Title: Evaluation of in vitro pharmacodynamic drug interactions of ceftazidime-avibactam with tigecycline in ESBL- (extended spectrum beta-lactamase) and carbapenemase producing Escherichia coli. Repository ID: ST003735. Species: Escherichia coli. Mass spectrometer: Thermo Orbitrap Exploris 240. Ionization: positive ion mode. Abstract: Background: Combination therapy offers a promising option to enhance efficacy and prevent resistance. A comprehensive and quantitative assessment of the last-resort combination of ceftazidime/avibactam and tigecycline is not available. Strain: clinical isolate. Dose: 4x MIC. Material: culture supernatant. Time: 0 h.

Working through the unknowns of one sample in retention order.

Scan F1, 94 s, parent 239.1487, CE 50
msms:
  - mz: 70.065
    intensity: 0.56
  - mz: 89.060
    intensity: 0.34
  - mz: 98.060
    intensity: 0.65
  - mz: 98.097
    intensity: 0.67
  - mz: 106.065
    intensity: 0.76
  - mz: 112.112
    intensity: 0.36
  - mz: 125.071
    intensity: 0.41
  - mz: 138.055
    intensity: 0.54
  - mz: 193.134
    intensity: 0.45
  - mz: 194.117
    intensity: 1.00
Low-mass fragments fit 138.055 C7H8NO2+, 106.065 C7H8N+, 98.097 C6H12N+, 98.060 C5H8NO+, 70.065 C4H8N+. Commonly read as 70.065 (proline immonium), though other structures fit. The spectrum may be mixed.

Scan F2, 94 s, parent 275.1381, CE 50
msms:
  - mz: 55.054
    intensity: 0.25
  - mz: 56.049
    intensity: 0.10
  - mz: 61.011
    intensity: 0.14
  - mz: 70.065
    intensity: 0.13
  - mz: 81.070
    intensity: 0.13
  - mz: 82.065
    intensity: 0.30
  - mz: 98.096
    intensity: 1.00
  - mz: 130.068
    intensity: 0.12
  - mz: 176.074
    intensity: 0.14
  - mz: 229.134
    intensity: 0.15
Ion C15H19N2O3+, likely [M+H]+ of C15H18N2O3; structure open. This scan alone may not settle the call. (p = 0.90) The spectrum may be mixed.

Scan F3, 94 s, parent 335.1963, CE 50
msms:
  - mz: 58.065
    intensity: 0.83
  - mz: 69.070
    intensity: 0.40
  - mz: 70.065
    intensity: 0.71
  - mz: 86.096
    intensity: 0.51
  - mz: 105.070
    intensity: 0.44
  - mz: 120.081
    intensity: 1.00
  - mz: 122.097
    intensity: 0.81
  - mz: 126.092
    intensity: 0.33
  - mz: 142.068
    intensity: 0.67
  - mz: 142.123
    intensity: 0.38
Peaks explained: 122.097 C8H12N+, 120.081 C8H10N+, 105.070 C8H9+, 86.096 C5H12N+, 70.065 C4H8N+, 58.065 C3H8N+. Ion C18H27N2O4+, likely [M+H]+ of C18H26N2O4; structure open. (p = 0.81)
